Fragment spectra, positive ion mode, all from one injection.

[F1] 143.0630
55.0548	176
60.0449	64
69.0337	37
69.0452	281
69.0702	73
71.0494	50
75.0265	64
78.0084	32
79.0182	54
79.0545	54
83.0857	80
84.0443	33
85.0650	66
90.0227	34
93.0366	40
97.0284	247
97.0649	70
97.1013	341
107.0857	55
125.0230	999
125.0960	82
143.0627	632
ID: Ion formula probably C6H11N2S+. The call may need more than this one scan. tR 10.1 min.

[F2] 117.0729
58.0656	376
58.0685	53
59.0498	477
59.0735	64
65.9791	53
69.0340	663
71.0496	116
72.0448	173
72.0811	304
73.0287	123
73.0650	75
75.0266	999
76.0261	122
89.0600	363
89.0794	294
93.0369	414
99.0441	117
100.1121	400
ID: Ion formula probably C6H13S+. This scan alone may not settle the call. Much of the strong signal is not assigned to this ion. tR 9.9 min.

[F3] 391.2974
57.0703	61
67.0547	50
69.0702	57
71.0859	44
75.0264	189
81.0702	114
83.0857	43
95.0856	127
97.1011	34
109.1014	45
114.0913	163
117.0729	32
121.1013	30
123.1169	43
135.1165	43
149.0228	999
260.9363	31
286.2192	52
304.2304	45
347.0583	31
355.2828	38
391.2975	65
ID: Ion formula probably C28H39O+. This ion alone may not settle the call. Much of the strong signal is not assigned to this ion. tR 10.1 min.

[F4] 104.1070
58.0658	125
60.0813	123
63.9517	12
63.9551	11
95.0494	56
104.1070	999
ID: Tentatively Choline, C[N+](C)(C)CCO or a related isomer (C5H14NO, [M]+). Class: Organonitrogen compounds. Confidence 0.60. tR 10.0 min.
Peak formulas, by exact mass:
104.1070 C5H14NO+ (precursor)
60.0813 C3H10N+ (loss of C2H4O)
58.0658 C3H8N+ (loss of C2H6O)
Ranked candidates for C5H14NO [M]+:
Choline, C[N+](C)(C)CCO, p=0.50
other, p=0.50

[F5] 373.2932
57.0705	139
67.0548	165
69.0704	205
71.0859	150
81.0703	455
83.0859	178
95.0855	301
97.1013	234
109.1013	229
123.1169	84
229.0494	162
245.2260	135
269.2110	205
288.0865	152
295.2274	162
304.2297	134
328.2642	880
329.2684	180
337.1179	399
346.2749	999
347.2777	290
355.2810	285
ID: C21H41O5+; most likely C21H40O5 as [M+H]+. No structure assigned. tR 9.9 min.

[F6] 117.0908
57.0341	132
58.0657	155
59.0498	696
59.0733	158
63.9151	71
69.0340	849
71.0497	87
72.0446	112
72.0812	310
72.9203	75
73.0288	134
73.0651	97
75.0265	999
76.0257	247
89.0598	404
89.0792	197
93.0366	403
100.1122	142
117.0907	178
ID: Ion formula C6H13O2+; adduct and structure open. Much of the strong signal is not assigned to this ion. tR 10.1 min.

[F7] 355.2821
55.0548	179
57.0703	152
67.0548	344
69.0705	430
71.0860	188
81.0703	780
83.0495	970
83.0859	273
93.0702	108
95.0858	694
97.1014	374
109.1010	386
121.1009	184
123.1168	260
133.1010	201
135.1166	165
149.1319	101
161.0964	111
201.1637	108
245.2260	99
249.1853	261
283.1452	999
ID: Ion formula C21H39O4+; adduct and structure open. Confidence 1.00. tR 9.9 min.
Peak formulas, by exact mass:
245.2260 C18H29+
161.0964 C11H13O+
149.1319 C11H17+
135.1166 C10H15+
133.1010 C10H13+
123.1168 C9H15+
121.1009 C9H13+
109.1010 C8H13+
97.1014 C7H13+
95.0858 C7H11+
93.0702 C7H9+
83.0859 C6H11+
83.0495 C5H7O+
81.0703 C6H9+
71.0860 C5H11+
69.0705 C5H9+
67.0548 C5H7+
57.0703 C4H9+
55.0548 C4H7+

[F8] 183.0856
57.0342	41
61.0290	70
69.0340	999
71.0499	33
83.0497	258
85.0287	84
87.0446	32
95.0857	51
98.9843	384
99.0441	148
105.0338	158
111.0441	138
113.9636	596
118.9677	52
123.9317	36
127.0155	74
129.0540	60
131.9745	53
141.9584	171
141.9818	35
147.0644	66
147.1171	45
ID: Tentatively Mannitol, OCC(O)C(O)C(O)C(O)CO or a related isomer (C6H14O6, [M+H]+). Confidence 0.66. tR 10.0 min.
Peak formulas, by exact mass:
147.0644 C6H11O4+ (loss of 2 H2O)
129.0540 C6H9O3+ (loss of 3 H2O)
111.0441 C6H7O2+ (loss of H8O4)
99.0441 C5H7O2+ (loss of CH8O4)
85.0287 C4H5O2+ (loss of C2H10O4)
83.0497 C5H7O+
69.0340 C4H5O+
61.0290 C2H5O2+
57.0342 C3H5O+
Ranked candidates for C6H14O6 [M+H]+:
Mannitol, OCC(O)C(O)C(O)C(O)CO, p=0.66
3-(hydroxymethyl)pentane-1,2,3,4,5-pentol, OCC(O)C(O)(CO)C(O)CO, p=0.03
3-[(1S)-1,2-dihydroxyethoxy]butane-1,2,4-triol, OCC(O)OC(CO)C(O)CO, p=0.03
other, p=0.28

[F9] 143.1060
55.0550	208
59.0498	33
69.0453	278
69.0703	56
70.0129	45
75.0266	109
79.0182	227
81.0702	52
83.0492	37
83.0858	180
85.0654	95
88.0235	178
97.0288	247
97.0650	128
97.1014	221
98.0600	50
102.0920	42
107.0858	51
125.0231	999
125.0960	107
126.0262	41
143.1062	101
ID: C8H15O2+; most likely C8H14O2 as [M+H]+. No structure assigned. tR 9.9 min.

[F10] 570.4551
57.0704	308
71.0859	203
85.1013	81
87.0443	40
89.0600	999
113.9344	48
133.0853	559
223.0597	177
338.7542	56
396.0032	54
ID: Tentatively CCCCCCCCCCCCCOCCOCCOCCOCCOCCOCCOCCOCCO or a related isomer (C29H60O9, [M+NH4]+). Class: Organooxygen compounds. Confidence 0.53. tR 10.2 min.
Peak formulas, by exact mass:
133.0853 C6H13O3+
89.0600 C4H9O2+
87.0443 C4H7O2+
85.1013 C6H13+
71.0859 C5H11+
57.0704 C4H9+
Ranked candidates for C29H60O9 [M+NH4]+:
CCCCCCCCCCCCCOCCOCCOCCOCCOCCOCCOCCOCCO, p=0.53
CC(C)CCCCCCCCCCOCCOCCOCCOCCOCCOCCOCCOCCO, p=0.05
CCCCCCCCCCCC(C)OCCOCCOCCOCCOCCOCCOCCOCCO, p=0.04
other, p=0.38

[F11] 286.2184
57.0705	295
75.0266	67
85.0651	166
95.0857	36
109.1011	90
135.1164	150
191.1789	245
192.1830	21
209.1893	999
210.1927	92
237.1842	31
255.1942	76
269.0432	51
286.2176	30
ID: Candidate ion formulas, none certain: C16H32NOS+ (score 0.86, explains 74%). The first would be C16H31NOS as [M+H]+. If C16H32NOS+: peaks explained: 209.1893 C14H25O+, 191.1789 C14H23+, 135.1164 C10H15+, 109.1011 C8H13+, 85.0651 C5H9O+, 75.0266 C3H7S+, 57.0705 C4H9+. tR 10.0 min.

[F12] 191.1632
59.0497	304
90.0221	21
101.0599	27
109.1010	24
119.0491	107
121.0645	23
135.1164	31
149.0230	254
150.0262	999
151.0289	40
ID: Ion formula probably C10H23O3+. Much of the strong signal is not assigned to this ion. tR 10.1 min.

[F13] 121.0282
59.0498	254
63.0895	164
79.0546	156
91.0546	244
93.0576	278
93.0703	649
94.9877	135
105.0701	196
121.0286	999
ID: Ion formula probably C7H5O2+. The call may need more than this one scan. Much of the strong signal is not assigned to this ion. tR 10.1 min.

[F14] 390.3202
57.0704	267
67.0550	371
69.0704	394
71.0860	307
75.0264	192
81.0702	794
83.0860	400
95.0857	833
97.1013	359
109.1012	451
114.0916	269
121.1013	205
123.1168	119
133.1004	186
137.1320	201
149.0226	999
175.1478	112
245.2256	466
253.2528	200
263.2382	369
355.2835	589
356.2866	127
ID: Ion formula C21H44NO5+; adduct and structure open. Confidence 1.00. tR 10.0 min.
Peak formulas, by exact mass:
355.2835 C21H39O4+ (loss of H2O + NH3)
253.2528 C17H33O+
245.2256 C18H29+
175.1478 C13H19+
137.1320 C10H17+
133.1004 C10H13+
123.1168 C9H15+
121.1013 C9H13+
109.1012 C8H13+
97.1013 C7H13+
95.0857 C7H11+
83.0860 C6H11+
81.0702 C6H9+
71.0860 C5H11+
69.0704 C5H9+
67.0550 C5H7+
57.0704 C4H9+

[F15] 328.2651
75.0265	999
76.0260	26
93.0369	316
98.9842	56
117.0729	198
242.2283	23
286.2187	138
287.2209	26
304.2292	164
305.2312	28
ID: Candidate ion formulas, none certain: C19H38NOS+ (score 0.47, explains 66%). Losses from the precursor: C3H6 to 286.2187. tR 10.0 min.

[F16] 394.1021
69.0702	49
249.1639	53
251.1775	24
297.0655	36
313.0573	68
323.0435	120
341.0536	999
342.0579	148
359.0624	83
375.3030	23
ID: Candidate ion formulas, none certain: C20H16N3O6+ (score 0.44, explains 59%). tR 10.2 min.

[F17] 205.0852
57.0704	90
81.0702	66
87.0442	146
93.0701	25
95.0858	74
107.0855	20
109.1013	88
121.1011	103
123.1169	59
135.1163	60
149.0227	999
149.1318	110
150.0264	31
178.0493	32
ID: Tentatively Monobutyl phthalate, CCCCOC(=O)c1ccccc1C(=O)O (C12H14O4, [M+H-H2O]+). Class: Benzene and substituted derivatives. Confidence 0.55. tR 10.2 min.
Peak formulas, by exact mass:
149.0227 C8H5O3+ (loss of C4H8)
121.1011 C9H13+ (loss of C3O3)
87.0442 C4H7O2+
81.0702 C6H9+
57.0704 C4H9+
Ranked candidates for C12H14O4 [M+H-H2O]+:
Monobutyl phthalate, CCCCOC(=O)c1ccccc1C(=O)O, p=0.55
other, p=0.45

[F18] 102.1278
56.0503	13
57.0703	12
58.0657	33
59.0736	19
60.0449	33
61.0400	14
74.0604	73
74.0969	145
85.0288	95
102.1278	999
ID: C6H16N+; most likely C6H15N as [M+H]+. No structure assigned. tR 10.0 min.

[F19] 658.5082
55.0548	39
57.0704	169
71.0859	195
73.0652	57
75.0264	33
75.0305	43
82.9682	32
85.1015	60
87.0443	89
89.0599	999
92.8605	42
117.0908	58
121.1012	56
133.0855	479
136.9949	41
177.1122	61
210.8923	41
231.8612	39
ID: Tentatively C13-Alcohol-10-ethoxylate, CCCCCCCCCCCCCOCCOCCOCCOCCOCCOCCOCCOCCOCCOCCO or a related isomer (C33H68O11, [M+NH4]+). Class: Organooxygen compounds. Confidence 0.52. tR 10.1 min.
Peak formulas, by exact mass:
177.1122 C8H17O4+
133.0855 C6H13O3+
121.1012 C9H13+
117.0908 C6H13O2+
89.0599 C4H9O2+
87.0443 C4H7O2+
85.1015 C6H13+
73.0652 C4H9O+
71.0859 C5H11+
57.0704 C4H9+
Ranked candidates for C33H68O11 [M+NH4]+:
C13-Alcohol-10-ethoxylate, CCCCCCCCCCCCCOCCOCCOCCOCCOCCOCCOCCOCCOCCOCCO, p=0.38
CC(C)CCCCCCCCCCOCCOCCOCCOCCOCCOCCOCCOCCOCCOCCO, p=0.04
other, p=0.58

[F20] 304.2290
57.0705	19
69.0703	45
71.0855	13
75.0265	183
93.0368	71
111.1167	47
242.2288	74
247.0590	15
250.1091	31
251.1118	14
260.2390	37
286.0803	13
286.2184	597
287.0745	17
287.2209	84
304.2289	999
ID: Candidate ion formulas, none certain: C16H34NO2S+ (score 0.52, explains 63%). The first would be C16H33NO2S as [M+H]+. If C16H34NO2S+: main product ions: 286.2184 C16H32NOS+, 260.2390 C15H34NS+, 111.1167 C8H15+, 93.0368 C3H9OS+, 75.0265 C3H7S+, 69.0703 C5H9+. Losses from the precursor: H2O to 286.2184. tR 10.0 min.

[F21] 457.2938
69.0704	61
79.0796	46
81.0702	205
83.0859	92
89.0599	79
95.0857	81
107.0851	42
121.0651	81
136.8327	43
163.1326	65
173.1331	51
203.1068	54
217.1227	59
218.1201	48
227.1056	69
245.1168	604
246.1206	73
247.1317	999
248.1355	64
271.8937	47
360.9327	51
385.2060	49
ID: C28H41O5+; most likely C28H40O5 as [M+H]+. No structure assigned. This scan alone may not settle the call. Confidence 0.76. tR 10.0 min.
Peak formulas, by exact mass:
247.1317 C15H19O3+
245.1168 C15H17O3+
227.1056 C15H15O2+
217.1227 C14H17O2+
203.1068 C13H15O2+
173.1331 C13H17+
163.1326 C8H19O3+
121.0651 C8H9O+
107.0851 C8H11+
95.0857 C7H11+
83.0859 C6H11+
81.0702 C6H9+
69.0704 C5H9+
Ranked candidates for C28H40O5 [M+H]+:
Aszonapyrone A, C=C1CCC2C(C)(CCC3C(C)(C)C(OC(C)=O)CCC32C)C1Cc1c(O)cc(C)oc1=O, p=0.24
Chevalone C, CC(=O)OC1CCC2(C)C(CCC3(C)C4Cc5c(oc(C)cc5=O)OC4(C)CCC32)C1(C)C, p=0.17
Chevalone B, CC(=O)OC1CCC2(C)C(CCC3(C)C4Cc5c(cc(C)oc5=O)OC4(C)CCC32)C1(C)C, p=0.10
Sartorypyrone A, C=C1CCC(OC(C)=O)C(C)(C)C1CCC(C)=CCCC(C)=CCc1c(O)cc(C)oc1=O, p=0.06
sartorypyrone G, C=C1CCC2C(C)(C)C(OC(C)=O)CCC2(C)C1CCC(C)=CCc1c(O)cc(C)oc1=O, p=0.04
other, p=0.39

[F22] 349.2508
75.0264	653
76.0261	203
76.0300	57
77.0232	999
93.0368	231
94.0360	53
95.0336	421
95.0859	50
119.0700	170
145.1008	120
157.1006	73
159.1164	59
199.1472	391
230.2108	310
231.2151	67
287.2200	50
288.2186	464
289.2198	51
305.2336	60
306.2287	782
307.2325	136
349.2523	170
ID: Ion formula probably C25H33O+. This scan alone may not settle the call. Much of the strong signal is not assigned to this ion. tR 10.2 min.

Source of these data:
The study covers: Bacteria, Fungi
Instrument: Q Exactive Plus
Run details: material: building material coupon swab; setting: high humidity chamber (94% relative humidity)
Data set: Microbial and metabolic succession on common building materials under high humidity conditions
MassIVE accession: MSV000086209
